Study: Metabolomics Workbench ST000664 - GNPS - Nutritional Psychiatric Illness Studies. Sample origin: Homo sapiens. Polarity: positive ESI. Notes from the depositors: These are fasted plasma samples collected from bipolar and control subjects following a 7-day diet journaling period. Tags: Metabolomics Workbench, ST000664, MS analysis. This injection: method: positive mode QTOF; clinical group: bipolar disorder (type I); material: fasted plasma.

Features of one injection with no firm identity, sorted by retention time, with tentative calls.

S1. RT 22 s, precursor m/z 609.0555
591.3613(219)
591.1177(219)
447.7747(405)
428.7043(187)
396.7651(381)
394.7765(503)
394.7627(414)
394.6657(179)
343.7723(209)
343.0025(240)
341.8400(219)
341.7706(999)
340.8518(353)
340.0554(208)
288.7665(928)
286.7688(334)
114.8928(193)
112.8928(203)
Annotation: Reads as inorganic or metal-containing ion. This scan alone may not settle the call. (p = 0.75)

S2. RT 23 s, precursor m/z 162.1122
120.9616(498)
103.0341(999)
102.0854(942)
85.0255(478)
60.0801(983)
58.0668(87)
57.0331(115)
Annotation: Fragments with one fitting formula: 60.0801 C3H10N+, 57.0331 C3H5O+. No formula scored well. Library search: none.

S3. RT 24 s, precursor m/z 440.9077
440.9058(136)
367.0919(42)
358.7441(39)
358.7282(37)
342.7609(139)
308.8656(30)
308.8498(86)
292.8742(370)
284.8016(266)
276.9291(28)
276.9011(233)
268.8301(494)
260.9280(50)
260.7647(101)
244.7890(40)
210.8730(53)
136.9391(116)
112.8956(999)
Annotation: Reads as inorganic or metal-containing ion. (p = 0.80)

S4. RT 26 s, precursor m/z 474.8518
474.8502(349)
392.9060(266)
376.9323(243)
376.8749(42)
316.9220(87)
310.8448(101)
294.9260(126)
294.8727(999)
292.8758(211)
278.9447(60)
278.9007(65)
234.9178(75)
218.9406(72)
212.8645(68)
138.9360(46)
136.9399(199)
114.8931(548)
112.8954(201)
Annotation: Reads as inorganic or metal-containing ion. (p = 0.80)

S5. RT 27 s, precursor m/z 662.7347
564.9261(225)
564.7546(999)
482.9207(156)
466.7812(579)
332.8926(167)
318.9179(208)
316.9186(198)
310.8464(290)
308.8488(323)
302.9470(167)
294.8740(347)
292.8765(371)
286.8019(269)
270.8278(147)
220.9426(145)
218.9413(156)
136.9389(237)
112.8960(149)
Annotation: Reads as inorganic or metal-containing ion. (p = 0.80)

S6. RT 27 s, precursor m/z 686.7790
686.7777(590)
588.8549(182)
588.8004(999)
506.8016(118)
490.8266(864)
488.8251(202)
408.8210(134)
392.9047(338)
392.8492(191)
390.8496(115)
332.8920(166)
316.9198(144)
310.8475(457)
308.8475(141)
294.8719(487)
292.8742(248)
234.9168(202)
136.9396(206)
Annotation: Reads as inorganic or metal-containing ion. (p = 0.80)

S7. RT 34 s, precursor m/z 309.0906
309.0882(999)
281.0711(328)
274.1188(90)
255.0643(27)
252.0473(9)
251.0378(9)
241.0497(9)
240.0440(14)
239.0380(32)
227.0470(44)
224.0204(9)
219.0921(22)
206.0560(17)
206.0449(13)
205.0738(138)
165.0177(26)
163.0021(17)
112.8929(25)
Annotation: Formula candidates: C14H17N2O4S+ (67% of fragment height). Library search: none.

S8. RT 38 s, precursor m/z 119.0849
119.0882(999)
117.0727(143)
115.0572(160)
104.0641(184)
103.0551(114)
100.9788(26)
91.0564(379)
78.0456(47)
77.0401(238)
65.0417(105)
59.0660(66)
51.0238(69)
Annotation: Fragments with one fitting formula: 103.0551 C8H7+, 51.0238 C4H3+. No formula scored well. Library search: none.

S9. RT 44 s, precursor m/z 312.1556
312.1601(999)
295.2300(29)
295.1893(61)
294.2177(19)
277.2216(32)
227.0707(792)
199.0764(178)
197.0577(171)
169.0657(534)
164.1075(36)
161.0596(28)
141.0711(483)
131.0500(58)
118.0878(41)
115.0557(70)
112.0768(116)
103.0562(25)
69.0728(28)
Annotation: Fragments with one fitting formula: 141.0711 C11H9+, 112.0768 C6H10NO+. Formula candidates: C14H22N3O5+ (75% of fragment height). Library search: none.

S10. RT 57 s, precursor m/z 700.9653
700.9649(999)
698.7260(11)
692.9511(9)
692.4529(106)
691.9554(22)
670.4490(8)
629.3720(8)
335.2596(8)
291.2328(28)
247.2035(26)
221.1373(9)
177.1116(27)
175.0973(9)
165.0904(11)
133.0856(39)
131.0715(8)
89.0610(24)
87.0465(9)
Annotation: Fragments with one fitting formula: 131.0715 C6H11O3+. No formula scored well. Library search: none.

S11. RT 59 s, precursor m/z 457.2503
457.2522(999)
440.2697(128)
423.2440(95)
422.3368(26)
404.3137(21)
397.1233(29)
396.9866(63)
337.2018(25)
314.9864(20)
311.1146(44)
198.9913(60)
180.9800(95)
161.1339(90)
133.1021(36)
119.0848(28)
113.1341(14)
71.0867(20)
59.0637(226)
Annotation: Fragments with one fitting formula: 133.1021 C10H13+, 71.0867 C5H11+. No formula scored well. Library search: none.

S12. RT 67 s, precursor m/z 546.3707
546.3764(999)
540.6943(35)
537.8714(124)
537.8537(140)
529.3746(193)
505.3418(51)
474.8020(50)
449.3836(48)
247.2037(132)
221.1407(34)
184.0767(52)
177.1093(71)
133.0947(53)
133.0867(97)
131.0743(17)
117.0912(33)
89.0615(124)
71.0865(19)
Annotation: Fragments with one fitting formula: 133.0867 C6H13O3+, 71.0865 C5H11+. No formula scored well. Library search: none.

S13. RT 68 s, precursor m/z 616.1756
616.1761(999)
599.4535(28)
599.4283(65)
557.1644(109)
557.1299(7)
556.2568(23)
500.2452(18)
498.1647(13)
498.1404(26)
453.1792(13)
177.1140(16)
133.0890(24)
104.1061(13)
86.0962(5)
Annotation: Fragments with one fitting formula: 104.1061 C5H14NO+, 86.0962 C5H12N+. No formula scored well. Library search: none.

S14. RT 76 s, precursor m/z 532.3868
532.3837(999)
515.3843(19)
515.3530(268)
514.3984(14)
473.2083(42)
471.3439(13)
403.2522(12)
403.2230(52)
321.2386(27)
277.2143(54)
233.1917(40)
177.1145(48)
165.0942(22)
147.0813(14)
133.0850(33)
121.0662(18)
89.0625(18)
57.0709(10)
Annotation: The ion is C28H54NO8+. This scan alone may not settle the call.

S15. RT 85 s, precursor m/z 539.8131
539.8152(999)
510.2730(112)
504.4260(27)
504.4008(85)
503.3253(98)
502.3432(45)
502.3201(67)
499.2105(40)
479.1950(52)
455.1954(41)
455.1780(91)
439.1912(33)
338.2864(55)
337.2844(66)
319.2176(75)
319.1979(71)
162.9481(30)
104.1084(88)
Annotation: No formula scored well. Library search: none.
